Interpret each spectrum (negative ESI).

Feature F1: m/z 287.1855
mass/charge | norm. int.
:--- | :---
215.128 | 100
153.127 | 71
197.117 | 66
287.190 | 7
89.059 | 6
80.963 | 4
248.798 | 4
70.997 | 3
Ion formula probably C15H27O5-. tR 1.9 min. CE 35.

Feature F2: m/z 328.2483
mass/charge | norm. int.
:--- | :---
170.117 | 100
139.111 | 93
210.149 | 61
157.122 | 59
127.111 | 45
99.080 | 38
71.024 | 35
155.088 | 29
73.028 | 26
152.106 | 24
The ion is C18H34NO4-. tR 2.0 min. CE 35.

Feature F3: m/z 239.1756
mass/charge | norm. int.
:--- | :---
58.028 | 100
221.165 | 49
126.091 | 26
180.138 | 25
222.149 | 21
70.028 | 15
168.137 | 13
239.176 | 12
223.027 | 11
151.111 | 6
Ion formula probably C13H23N2O2-. tR 2.0 min. CE 35.

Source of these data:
Organism: Mus musculus
Instrument: Thermo Q Exactive Orbitrap
Run details: genotype: wild type; material: placenta; method: HILIC, polarity switching, 13C-glucose tracing; chromatography: HILIC; SeQuant ZIC-HILIC (150 x 2.1mm,5um)
Data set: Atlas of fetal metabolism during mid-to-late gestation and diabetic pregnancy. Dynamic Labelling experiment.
